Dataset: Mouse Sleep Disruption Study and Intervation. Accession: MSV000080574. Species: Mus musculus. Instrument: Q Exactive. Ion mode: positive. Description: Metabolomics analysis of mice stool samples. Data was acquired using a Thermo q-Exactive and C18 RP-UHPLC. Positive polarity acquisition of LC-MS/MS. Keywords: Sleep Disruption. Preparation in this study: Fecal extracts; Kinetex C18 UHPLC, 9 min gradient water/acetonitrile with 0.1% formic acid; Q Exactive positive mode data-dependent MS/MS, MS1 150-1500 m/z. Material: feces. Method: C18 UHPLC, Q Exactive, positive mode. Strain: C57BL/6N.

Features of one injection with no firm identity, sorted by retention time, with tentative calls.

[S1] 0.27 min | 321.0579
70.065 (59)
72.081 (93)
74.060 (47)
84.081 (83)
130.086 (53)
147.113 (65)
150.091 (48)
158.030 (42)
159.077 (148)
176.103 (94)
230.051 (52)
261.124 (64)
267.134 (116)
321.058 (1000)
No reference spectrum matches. No confident formula. Small ions: 84.081 C5H10N+, 74.060 C3H8NO+, 72.081 C4H10N+, 70.065 C4H8N+.

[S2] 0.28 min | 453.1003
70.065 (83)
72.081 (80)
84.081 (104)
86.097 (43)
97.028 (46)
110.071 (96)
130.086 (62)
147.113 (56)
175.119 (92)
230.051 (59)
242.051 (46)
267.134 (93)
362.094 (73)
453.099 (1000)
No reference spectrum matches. Formula candidates: C14H22N4O11P+ (100% of fragment height). Small ions: 147.113 C6H15N2O2+, 86.097 C5H12N+, 84.081 C5H10N+, 72.081 C4H10N+, 70.065 C4H8N+.

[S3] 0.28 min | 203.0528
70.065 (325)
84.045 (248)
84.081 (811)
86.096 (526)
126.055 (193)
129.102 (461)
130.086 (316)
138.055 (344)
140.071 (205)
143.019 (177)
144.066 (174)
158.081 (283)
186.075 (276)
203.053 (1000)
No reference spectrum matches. No confident formula. Small ions: 84.045 C4H6NO+.

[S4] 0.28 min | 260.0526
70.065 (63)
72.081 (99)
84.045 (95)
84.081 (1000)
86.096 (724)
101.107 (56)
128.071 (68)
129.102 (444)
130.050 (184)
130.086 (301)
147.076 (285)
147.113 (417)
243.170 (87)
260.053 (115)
Ion formula probably C6H15NO8P+. The call may need more than this one scan.
Possible structures for C6H14NO8P [M+H]+ (probability): glycero-3-phosphoserine, NC(COP(=O)(O)OCC(O)CO)C(=O)O: 0.39; something else: 0.61
Annotated peaks: 70.065 C4H8N+ loss of C2H7O8P; 72.081 C4H10N+ loss of C2H5O8P; 84.045 C4H6NO+ loss of C2H9O7P; 84.081 C5H10N+ loss of CH5O8P; 86.096 C5H12N+ loss of CH3O8P; 128.071 C6H10NO2+ loss of H5O6P; 130.050 C5H8NO3+ loss of CH7O5P; 130.086 C6H12NO2+ loss of H3O6P; 260.053 precursor

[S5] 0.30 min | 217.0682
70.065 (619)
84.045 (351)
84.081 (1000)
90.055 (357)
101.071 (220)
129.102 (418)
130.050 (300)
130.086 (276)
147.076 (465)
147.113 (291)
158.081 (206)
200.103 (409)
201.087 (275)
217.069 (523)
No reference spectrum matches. No confident formula. Small ions: 101.071 C4H9N2O+, 84.045 C4H6NO+, 70.065 C4H8N+.

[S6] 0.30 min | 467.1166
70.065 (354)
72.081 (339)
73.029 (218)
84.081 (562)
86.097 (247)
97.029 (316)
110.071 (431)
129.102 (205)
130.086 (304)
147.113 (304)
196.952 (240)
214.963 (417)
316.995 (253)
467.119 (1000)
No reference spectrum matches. No confident formula. Small ions: 147.113 C6H15N2O2+, 86.097 C5H12N+, 84.081 C5H10N+, 73.029 C3H5O2+, 72.081 C4H10N+, 70.065 C4H8N+.

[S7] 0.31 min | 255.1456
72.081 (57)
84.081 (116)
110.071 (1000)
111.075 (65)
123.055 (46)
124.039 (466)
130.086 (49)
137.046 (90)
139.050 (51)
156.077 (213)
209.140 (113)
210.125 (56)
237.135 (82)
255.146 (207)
Tentatively histidyl-dl-valine, CC(C)C(NC(=O)C(N)Cc1cnc[nH]1)C(=O)O or a related isomer (C11H18N4O3, [M+H]+). Likely class: Carboxylic acids and derivatives.
Annotated peaks: 72.081 C4H10N+ loss of C7H9N3O3; 84.081 C5H10N+ loss of C6H9N3O3; 110.071 C5H8N3+ loss of C6H11NO3; 123.055 C6H7N2O+ loss of C5H12N2O2; 124.039 C6H6NO2+ loss of C5H13N3O; 130.086 C6H12NO2+ loss of C5H7N3O; 137.046 C5H5N4O+ loss of C6H14O2; 139.050 C6H7N2O2+ loss of C5H12N2O; 156.077 C6H10N3O2+ loss of C5H9NO; 209.140 C10H17N4O+ loss of CH2O2; 210.125 C10H16N3O2+ loss of CH3NO; 237.135 C11H17N4O2+ loss of H2O; 255.146 precursor

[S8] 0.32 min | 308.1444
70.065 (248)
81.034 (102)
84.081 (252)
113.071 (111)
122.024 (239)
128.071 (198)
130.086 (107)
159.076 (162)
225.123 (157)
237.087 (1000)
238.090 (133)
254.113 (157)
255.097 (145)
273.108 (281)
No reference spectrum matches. No confident formula. Precursor loses H2O + NH3 to 273.108, 3 H2O to 254.113. Small ions: 113.071 C5H9N2O+, 84.081 C5H10N+, 70.065 C4H8N+.

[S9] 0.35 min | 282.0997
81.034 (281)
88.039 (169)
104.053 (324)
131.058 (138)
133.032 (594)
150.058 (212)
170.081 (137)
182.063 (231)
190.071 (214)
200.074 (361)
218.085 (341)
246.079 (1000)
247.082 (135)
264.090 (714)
Likely formula C10H19NO6S ([M+H]+, ion C10H20NO6S+).
Possible structures for C10H19NO6S [M+H]+ (probability): CSCCC(NCC(=O)C(O)C(O)CO)C(=O)O: 0.12; something else: 0.88
Annotated peaks: 81.034 C5H5O+; 88.039 C3H6NO2+ loss of C7H14O4S; 104.053 C4H10NS+ loss of C6H10O6; 133.032 C5H9O2S+ loss of C5H11NO4; 150.058 C5H12NO2S+ loss of C5H8O4; 170.081 C8H12NO3+ loss of C2H8O3S; 182.063 C9H12NOS+ loss of CH8O5; 190.071 C7H12NO5+ loss of C3H8OS; 200.074 C9H14NO2S+ loss of CH6O4; 218.085 C9H16NO3S+ loss of CH2O2 + H2O; 246.079 C10H16NO4S+ loss of 2 H2O; 264.090 C10H18NO5S+ loss of H2O

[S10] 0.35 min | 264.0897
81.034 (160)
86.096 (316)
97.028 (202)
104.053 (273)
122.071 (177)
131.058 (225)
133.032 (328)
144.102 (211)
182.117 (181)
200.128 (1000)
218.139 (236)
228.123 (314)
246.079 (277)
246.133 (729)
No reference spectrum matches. No confident formula. Precursor loses H2O to 246.079. Small ions: 86.096 C5H12N+.

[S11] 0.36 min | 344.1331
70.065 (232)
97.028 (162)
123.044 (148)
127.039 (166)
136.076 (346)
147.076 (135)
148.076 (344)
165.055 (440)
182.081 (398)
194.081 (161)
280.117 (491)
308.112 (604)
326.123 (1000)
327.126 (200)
[M+H]+ of C15H21NO8; probably N-Fructosyl tyrosine, O=C(O)C(Cc1ccc(O)cc1)NCC1(O)OC(CO)C(O)C1O or a near isomer. Likely class: Carboxylic acids and derivatives.
Possible structures for C15H21NO8 [M+H]+ (probability): N-(1-deoxy-fructopyranos-1-yl)-tyrosine betaine, O=C(O)C(Cc1ccc(O)cc1)NCC1(O)OCC(O)C(O)C1O: 0.18; N-Fructosyl tyrosine, O=C(O)C(Cc1ccc(O)cc1)NCC1(O)OC(CO)C(O)C1O: 0.17; O=C(O)C(Cc1ccc(O)cc1)NCC(=O)C(O)C(O)C(O)CO: 0.03; something else: 0.62
Annotated peaks: 70.065 C4H8N+; 97.028 C5H5O2+; 123.044 C7H7O2+; 127.039 C6H7O3+; 136.076 C8H10NO+; 148.076 C9H10NO+ loss of C6H12O7; 165.055 C9H9O3+ loss of C6H13NO5; 182.081 C9H12NO3+ loss of C6H10O5; 194.081 C10H12NO3+ loss of C5H10O5; 280.117 C14H18NO5+ loss of CH2O2 + H2O; 308.112 C15H18NO6+ loss of 2 H2O; 326.123 C15H20NO7+ loss of H2O

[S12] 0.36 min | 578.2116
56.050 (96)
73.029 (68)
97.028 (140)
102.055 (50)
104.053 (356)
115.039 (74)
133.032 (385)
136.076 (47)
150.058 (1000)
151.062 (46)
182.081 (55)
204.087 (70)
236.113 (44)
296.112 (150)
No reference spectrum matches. No confident formula. Small ions: 115.039 C5H7O3+, 102.055 C4H8NO2+, 73.029 C3H5O2+, 56.050 C3H6N+.

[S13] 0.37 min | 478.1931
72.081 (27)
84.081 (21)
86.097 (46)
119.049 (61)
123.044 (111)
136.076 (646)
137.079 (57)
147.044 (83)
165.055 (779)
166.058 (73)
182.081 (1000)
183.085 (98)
Ion formula probably C20H32NO12+.
Annotated peaks: 86.097 C5H12N+; 119.049 C8H7O+; 123.044 C7H7O2+; 136.076 C8H10NO+; 147.044 C9H7O2+; 165.055 C9H9O3+; 182.081 C9H12NO3+

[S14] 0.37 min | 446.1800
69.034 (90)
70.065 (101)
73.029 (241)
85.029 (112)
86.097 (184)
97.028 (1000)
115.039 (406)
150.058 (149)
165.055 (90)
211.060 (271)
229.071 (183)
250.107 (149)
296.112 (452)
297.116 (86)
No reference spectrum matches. Formula candidates: C23H28NO8+ (92% of fragment height). Under C23H28NO8+: assigned ions: 296.112 C14H18NO6+, 250.107 C13H16NO4+, 229.071 C10H13O6+, 211.060 C10H11O5+, 165.055 C9H9O3+, 115.039 C5H7O3+, 97.028 C5H5O2+, 85.029 C4H5O2+, 73.029 C3H5O2+, 69.034 C4H5O+.

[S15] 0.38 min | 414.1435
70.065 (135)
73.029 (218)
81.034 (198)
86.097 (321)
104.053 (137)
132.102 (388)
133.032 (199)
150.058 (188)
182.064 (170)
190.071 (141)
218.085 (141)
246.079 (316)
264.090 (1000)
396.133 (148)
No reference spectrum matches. No confident formula. Precursor loses H2O to 396.133. Small ions: 86.097 C5H12N+, 73.029 C3H5O2+, 70.065 C4H8N+.

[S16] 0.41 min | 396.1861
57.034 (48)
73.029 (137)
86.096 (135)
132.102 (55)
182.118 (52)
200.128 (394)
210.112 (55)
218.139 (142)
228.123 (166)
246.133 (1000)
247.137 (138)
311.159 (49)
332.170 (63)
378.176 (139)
Likely formula C15H27N5O6 ([M+Na]+, ion C15H27N5NaO6+). Likely class: Polypeptides. This ion alone may not settle the call.
Annotated peaks: 57.034 C3H5O+; 73.029 C3H5O2+; 86.096 C5H12N+; 132.102 C6H14NO2+; 182.118 C10H16NO2+; 200.128 C10H18NO3+ loss of C5H9N4NaO3; 210.112 C11H16NO3+ loss of C4H11N4NaO3; 332.170 C14H23N5NaO3+ loss of CH2O2 + H2O; 378.176 C15H25N5NaO5+ loss of H2O

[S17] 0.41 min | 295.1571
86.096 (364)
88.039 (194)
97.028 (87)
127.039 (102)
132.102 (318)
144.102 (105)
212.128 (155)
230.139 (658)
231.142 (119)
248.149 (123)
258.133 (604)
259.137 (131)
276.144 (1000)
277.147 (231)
Likely formula C12H23NO7 ([M+H]+, ion C12H24NO7+). The selected precursor is its M+1 isotope peak.

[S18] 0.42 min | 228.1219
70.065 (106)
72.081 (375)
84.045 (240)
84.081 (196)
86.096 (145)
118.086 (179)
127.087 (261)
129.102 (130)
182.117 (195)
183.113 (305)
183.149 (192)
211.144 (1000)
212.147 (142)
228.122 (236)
Ion formula probably C11H18NO4+.

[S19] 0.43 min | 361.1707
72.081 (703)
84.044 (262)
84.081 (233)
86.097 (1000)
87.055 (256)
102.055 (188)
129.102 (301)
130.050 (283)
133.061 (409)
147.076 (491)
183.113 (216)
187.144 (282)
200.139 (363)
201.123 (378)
Likely formula C14H24N4O7 ([M+H]+, ion C14H25N4O7+).
Possible structures for C14H24N4O7 [M+H]+ (probability): Glu-Val-Asn, CC(C)C(NC(=O)C(N)CCC(=O)O)C(=O)NC(CC(N)=O)C(=O)O: 0.09; Glu-Asn-Val, CC(C)C(NC(=O)C(CC(N)=O)NC(=O)C(N)CCC(=O)O)C(=O)O: 0.03; something else: 0.88
Annotated peaks: 72.081 C4H10N+; 84.044 C4H6NO+; 84.081 C5H10N+; 86.097 C5H12N+; 87.055 C3H7N2O+; 102.055 C4H8NO2+; 130.050 C5H8NO3+; 133.061 C4H9N2O3+; 147.076 C5H11N2O3+; 183.113 C9H15N2O2+ loss of C5H10N2O5; 187.144 C9H19N2O2+ loss of C5H6N2O5; 200.139 C9H18N3O2+ loss of C5H7NO5; 201.123 C9H17N2O3+ loss of C5H8N2O4

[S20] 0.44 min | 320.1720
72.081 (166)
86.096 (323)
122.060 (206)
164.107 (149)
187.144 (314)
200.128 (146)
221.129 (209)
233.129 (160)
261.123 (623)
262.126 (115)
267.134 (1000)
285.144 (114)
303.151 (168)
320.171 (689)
Ion formula probably C15H22N5O3+. The call may need more than this one scan.
Possible structures for C15H21N5O3 [M+H]+ (probability): N=C(N)NCCCC1NC(=O)C(Cc2ccc(O)cc2)NC1=O: 0.32; something else: 0.68
Annotated peaks: 72.081 C4H10N+; 86.096 C5H12N+; 122.060 C7H8NO+ loss of C8H14N4O2; 164.107 C10H14NO+ loss of C5H8N4O2; 187.144 C9H19N2O2+ loss of C6H3N3O; 200.128 C10H18NO3+ loss of C5H4N4; 221.129 C12H17N2O2+ loss of C3H5N3O; 233.129 C13H17N2O2+ loss of C2H5N3O; 261.123 C14H17N2O3+ loss of CH5N3; 267.134 C11H17N5O3+•; 320.171 precursor

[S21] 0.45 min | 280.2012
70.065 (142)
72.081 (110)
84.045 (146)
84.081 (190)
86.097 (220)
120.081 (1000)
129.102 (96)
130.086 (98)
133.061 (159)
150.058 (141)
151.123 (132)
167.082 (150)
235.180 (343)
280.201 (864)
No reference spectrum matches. Formula candidates: C15H26N3O2+ (76% of fragment height). Precursor loses CH3NO to 235.180. Small ions: 151.123 C9H15N2+, 86.097 C5H12N+, 84.081 C5H10N+, 84.045 C4H6NO+, 72.081 C4H10N+, 70.065 C4H8N+.

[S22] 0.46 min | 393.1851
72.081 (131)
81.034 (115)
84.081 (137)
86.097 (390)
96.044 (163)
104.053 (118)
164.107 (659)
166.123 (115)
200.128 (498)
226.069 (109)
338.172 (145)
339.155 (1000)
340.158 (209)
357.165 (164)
Likely formula C16H28N2O9 ([M+H]+, ion C16H29N2O9+).
Annotated peaks: 72.081 C4H10N+; 81.034 C5H5O+; 84.081 C5H10N+; 86.097 C5H12N+; 96.044 C5H6NO+; 164.107 C10H14NO+; 166.123 C10H16NO+; 200.128 C10H18NO3+ loss of C6H11NO6; 339.155 C16H23N2O6+ loss of 3 H2O; 357.165 C16H25N2O7+ loss of 2 H2O

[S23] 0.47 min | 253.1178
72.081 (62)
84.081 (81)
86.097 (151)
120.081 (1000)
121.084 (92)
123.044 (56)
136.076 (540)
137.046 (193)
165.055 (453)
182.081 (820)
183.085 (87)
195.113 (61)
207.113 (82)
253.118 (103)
Tentatively H-Phe-Ser-OH, NC(Cc1ccccc1)C(=O)NC(CO)C(=O)O or a related isomer (C12H16N2O4, [M+H]+). Likely class: Carboxylic acids and derivatives.
Possible structures for C12H16N2O4 [M+H]+ (probability): H-Phe-Ser-OH, NC(Cc1ccccc1)C(=O)NC(CO)C(=O)O: 0.40; CC(N)C(=O)NC(Cc1ccc(O)cc1)C(=O)O: 0.07; something else: 0.53
Annotated peaks: 72.081 C4H10N+ loss of C8H7NO4; 84.081 C5H10N+ loss of C7H7NO4; 86.097 C5H12N+ loss of C7H5NO4; 123.044 C7H7O2+ loss of C5H10N2O2; 136.076 C8H10NO+ loss of C4H7NO3; 165.055 C9H9O3+ loss of C3H8N2O; 182.081 C9H12NO3+ loss of C3H5NO; 195.113 C10H15N2O2+ loss of C2H2O2; 207.113 C11H15N2O2+ loss of CH2O2; 253.118 precursor

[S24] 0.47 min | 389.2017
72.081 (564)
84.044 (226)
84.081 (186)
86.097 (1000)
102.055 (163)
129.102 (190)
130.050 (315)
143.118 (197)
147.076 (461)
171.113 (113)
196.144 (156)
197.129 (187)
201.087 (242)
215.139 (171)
Tentatively Gln-Leu-Glu, CC(C)CC(NC(=O)C(N)CCC(N)=O)C(=O)NC(CCC(=O)O)C(=O)O or a related isomer (C16H28N4O7, [M+H]+). This scan alone may not settle the call.
Possible structures for C16H28N4O7 [M+H]+ (probability): Gln-Leu-Glu, CC(C)CC(NC(=O)C(N)CCC(N)=O)C(=O)NC(CCC(=O)O)C(=O)O: 0.33; Gln-Ile-Glu, CCC(C)C(NC(=O)C(N)CCC(N)=O)C(=O)NC(CCC(=O)O)C(=O)O: 0.03; something else: 0.64
Annotated peaks: 72.081 C4H10N+; 84.044 C4H6NO+; 84.081 C5H10N+; 86.097 C5H12N+; 102.055 C4H8NO2+; 130.050 C5H8NO3+; 143.118 C7H15N2O+; 147.076 C5H11N2O3+; 171.113 C8H15N2O2+; 196.144 C10H18N3O+ loss of C6H11NO6; 197.129 C10H17N2O2+ loss of C6H12N2O5; 201.087 C8H13N2O4+ loss of C8H16N2O3; 215.139 C10H19N2O3+ loss of C6H10N2O4

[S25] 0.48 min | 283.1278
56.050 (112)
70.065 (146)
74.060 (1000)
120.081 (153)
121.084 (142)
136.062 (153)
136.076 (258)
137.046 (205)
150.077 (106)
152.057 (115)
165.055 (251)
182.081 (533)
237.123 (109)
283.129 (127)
[M+H]+ of C13H18N2O5; probably Thr-Tyr, CC(O)C(N)C(=O)NC(Cc1ccc(O)cc1)C(=O)O or a near isomer. Likely class: Carboxylic acids and derivatives.
Possible structures for C13H18N2O5 [M+H]+ (probability): Thr-Tyr, CC(O)C(N)C(=O)NC(Cc1ccc(O)cc1)C(=O)O: 0.74; something else: 0.26
Annotated peaks: 56.050 C3H6N+; 70.065 C4H8N+; 74.060 C3H8NO+; 136.076 C8H10NO+ loss of C5H9NO4; 165.055 C9H9O3+ loss of C4H10N2O2; 182.081 C9H12NO3+ loss of C4H7NO2; 237.123 C12H17N2O3+ loss of CH2O2; 283.129 precursor

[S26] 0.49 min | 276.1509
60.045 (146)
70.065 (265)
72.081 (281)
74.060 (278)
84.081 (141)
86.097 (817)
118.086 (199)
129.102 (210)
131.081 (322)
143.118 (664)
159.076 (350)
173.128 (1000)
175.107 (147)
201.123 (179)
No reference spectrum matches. No confident formula. Small ions: 86.097 C5H12N+, 84.081 C5H10N+, 74.060 C3H8NO+, 72.081 C4H10N+, 70.065 C4H8N+, 60.045 C2H6NO+.

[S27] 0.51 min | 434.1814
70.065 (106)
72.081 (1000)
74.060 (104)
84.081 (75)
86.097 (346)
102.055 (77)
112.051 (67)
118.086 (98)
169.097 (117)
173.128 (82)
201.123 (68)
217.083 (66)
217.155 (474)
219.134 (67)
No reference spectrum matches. No confident formula. Small ions: 118.086 C5H12NO2+, 102.055 C4H8NO2+, 86.097 C5H12N+, 84.081 C5H10N+, 74.060 C3H8NO+, 72.081 C4H10N+, 70.065 C4H8N+.

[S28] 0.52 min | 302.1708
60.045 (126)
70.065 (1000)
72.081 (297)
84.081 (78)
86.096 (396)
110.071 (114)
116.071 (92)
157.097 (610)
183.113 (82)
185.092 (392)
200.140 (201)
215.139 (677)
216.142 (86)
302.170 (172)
Tentatively Ser-Pro-Val, CC(C)C(NC(=O)C1CCCN1C(=O)C(N)CO)C(=O)O or a related isomer (C13H23N3O5, [M+H]+). Likely class: Carboxylic acids and derivatives.
Possible structures for C13H23N3O5 [M+H]+ (probability): Ser-Pro-Val, CC(C)C(NC(=O)C1CCCN1C(=O)C(N)CO)C(=O)O: 0.70; something else: 0.30
Annotated peaks: 60.045 C2H6NO+; 70.065 C4H8N+; 72.081 C4H10N+; 84.081 C5H10N+; 86.096 C5H12N+; 110.071 C5H8N3+ loss of C8H16O5; 116.071 C5H10NO2+ loss of C8H14N2O3; 157.097 C7H13N2O2+ loss of C6H11NO3; 183.113 C9H15N2O2+ loss of C4H9NO3; 185.092 C8H13N2O3+ loss of C5H11NO2; 200.140 C9H18N3O2+ loss of C4H6O3; 215.139 C10H19N2O3+ loss of C3H5NO2; 302.170 precursor

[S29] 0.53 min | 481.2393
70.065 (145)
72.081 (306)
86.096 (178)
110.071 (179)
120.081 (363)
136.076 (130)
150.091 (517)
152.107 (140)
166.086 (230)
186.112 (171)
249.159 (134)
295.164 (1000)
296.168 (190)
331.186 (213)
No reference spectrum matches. No confident formula. Small ions: 86.096 C5H12N+, 72.081 C4H10N+, 70.065 C4H8N+.
